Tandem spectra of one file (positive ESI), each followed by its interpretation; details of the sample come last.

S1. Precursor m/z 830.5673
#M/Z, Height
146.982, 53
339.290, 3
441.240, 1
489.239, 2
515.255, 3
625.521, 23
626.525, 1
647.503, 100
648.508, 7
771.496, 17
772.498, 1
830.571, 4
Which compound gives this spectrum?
Ion C46H82NNaO8P+, likely [M+Na]+ of C46H82NO8P; structure open. Likely class: Glycerophospholipids. Eluted at 18.8 min.
Peak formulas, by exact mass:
  146.982 C2H5NaO4P+
  625.521 C41H69O4+
  771.496 C43H73NaO8P+ loss of C3H9N
  830.571 C46H82NNaO8P+ (precursor)

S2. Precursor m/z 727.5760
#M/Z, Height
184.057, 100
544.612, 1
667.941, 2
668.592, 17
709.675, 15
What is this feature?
Best ion formula, uncertain: C41H80N2O6P+. A better scan would help confirm this. Much of the strong signal is not assigned to this ion. Eluted at 17.1 min.

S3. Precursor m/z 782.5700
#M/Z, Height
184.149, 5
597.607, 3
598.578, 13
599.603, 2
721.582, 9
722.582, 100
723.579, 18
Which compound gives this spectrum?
Best ion formula, uncertain: C44H81NO8P+. A better scan would help confirm this. Eluted at 19.1 min.

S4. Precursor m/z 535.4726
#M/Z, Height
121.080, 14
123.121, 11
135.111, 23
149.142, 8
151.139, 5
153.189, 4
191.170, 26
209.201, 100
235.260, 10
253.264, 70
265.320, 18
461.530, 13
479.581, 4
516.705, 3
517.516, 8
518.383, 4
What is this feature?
Composition C34H63O4+; not identified further. A better scan would help confirm this. Eluted at 18.0 min.

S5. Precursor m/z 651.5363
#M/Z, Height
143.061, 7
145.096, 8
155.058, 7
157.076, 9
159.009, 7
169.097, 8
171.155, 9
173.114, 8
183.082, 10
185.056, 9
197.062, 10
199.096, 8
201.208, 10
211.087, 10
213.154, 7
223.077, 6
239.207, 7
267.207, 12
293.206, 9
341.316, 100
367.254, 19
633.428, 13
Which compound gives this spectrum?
Composition C43H71O4+; not identified further. A better scan would help confirm this. Eluted at 16.7 min.

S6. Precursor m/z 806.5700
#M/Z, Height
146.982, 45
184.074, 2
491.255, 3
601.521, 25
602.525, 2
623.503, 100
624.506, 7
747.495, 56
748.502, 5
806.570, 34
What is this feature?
Best ion formula, uncertain: C44H82NNaO8P+. Likely class: Glycerophospholipids. Eluted at 19.5 min.
Peak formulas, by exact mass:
  146.982 C2H5NaO4P+
  601.521 C39H69O4+
  747.495 C41H73NaO8P+ loss of C3H9N
  806.570 C44H82NNaO8P+ (precursor)

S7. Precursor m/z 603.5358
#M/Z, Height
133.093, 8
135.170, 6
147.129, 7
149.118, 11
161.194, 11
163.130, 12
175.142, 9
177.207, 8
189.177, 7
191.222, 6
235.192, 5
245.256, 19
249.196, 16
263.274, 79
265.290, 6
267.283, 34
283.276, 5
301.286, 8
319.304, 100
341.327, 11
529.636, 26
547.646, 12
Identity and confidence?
Best ion formula, uncertain: C39H71O4+. Eluted at 17.3 min.

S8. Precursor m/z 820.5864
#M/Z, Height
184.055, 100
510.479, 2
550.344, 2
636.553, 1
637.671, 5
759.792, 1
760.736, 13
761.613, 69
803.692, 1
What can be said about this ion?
Best ion formula, uncertain: C47H83NO8P+. A better scan would help confirm this. Much of the strong signal is not assigned to this ion. Eluted at 19.3 min.

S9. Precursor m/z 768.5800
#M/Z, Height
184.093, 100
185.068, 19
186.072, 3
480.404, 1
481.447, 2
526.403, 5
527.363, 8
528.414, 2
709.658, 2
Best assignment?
Best ion formula, uncertain: C44H81NO7P+. What was isolated is the M+2 isotope of that ion. Eluted at 19.6 min.

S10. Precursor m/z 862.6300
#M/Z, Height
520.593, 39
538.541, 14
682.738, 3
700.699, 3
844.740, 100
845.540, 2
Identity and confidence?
Best ion formula, uncertain: C46H88NO13+. A better scan would help confirm this. Much of the strong signal is not assigned to this ion. Eluted at 18.3 min.

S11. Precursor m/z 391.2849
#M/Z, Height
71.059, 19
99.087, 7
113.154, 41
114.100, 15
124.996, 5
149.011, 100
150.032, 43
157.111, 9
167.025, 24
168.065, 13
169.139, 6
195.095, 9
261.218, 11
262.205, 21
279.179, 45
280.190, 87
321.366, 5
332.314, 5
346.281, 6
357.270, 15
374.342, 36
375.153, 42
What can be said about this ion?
Composition C24H39O4+; not identified further. A better scan would help confirm this. Much of the strong signal is not assigned to this ion. Eluted at 16.6 min.

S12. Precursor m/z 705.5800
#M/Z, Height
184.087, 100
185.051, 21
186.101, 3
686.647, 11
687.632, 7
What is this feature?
Best ion formula, uncertain: C40H82O7P+. A better scan would help confirm this. Eluted at 18.2 min.

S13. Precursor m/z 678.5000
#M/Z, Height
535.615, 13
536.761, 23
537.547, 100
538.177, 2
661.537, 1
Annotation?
Reads as inorganic or metal-containing ion. A better scan would help confirm this. Eluted at 18.1 min.

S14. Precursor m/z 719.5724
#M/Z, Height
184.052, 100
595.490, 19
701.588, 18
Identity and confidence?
Probably SM 34:1;O3, C39H79N2O7P, as [M+H]+. A better scan would help confirm this. Eluted at 17.5 min.

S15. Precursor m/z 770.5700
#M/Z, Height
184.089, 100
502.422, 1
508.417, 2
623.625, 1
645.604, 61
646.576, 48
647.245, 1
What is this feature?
Best ion formula, uncertain: C43H81NO8P+. A better scan would help confirm this. Eluted at 18.1 min.

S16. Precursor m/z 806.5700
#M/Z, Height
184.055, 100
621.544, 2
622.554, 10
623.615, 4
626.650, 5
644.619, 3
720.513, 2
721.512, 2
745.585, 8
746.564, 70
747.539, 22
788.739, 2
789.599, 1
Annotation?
Best ion formula, uncertain: C46H81NO8P+. A better scan would help confirm this. Eluted at 18.1 min.

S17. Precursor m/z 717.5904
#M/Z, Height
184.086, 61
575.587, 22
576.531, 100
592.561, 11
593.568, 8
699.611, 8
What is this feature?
Best ion formula, uncertain: C40H82N2O6P+. A better scan would help confirm this. Eluted at 19.4 min.

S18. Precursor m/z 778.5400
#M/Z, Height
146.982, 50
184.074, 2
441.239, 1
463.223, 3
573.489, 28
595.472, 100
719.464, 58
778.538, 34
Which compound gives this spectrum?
Best ion formula, uncertain: C42H78NNaO8P+. Likely class: Glycerophospholipids. Eluted at 17.5 min.
Peak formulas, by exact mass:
  146.982 C2H5NaO4P+
  573.489 C37H65O4+
  719.464 C39H69NaO8P+ loss of C3H9N
  778.538 C42H78NNaO8P+ (precursor)

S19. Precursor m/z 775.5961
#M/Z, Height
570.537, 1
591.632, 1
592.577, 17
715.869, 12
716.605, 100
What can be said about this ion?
Best ion formula, uncertain: C42H84N2O8P+. A better scan would help confirm this. Eluted at 19.4 min.

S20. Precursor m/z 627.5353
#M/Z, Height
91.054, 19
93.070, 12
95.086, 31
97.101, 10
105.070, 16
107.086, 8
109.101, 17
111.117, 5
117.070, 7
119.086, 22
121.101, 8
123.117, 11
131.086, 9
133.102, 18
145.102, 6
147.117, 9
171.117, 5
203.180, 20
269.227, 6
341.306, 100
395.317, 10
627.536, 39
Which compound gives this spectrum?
Best ion formula, uncertain: C41H71O4+. Eluted at 17.1 min.
Peak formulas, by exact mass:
  91.054 C7H7+
  93.070 C7H9+
  95.086 C7H11+
  97.101 C7H13+
  105.070 C8H9+
  107.086 C8H11+
  109.101 C8H13+
  111.117 C8H15+
  117.070 C9H9+
  119.086 C9H11+
  121.101 C9H13+
  123.117 C9H15+
  131.086 C10H11+
  133.102 C10H13+
  145.102 C11H13+
  147.117 C11H15+
  171.117 C13H15+
  203.180 C15H23+
  269.227 C20H29+
  341.306 C21H41O3+
  395.317 C24H43O4+
  627.536 C41H71O4+ (precursor)

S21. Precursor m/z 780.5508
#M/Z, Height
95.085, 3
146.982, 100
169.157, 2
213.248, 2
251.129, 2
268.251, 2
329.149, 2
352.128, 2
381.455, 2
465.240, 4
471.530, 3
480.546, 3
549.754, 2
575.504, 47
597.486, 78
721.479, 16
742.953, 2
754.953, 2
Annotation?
Ion C42H80NNaO8P+, likely [M+Na]+ of C42H80NO8P; structure open. Likely class: Glycerophospholipids. Eluted at 19.1 min.
Peak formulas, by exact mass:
  146.982 C2H5NaO4P+
  465.240 C23H39NaO6P+
  721.479 C39H71NaO8P+ loss of C3H9N

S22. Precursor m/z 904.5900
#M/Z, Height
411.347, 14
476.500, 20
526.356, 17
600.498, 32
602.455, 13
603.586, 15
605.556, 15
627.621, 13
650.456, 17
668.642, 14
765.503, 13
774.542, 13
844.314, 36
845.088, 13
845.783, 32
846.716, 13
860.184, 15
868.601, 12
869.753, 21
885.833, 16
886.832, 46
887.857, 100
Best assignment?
Best ion formula, uncertain: C47H87NO13P+. A better scan would help confirm this. Eluted at 16.9 min.

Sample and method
Source: Homo sapiens
MS platform: LTQ Velos ETD
Method: LC-MS/MS lipidomics, positive mode
Material: blood plasma
Study: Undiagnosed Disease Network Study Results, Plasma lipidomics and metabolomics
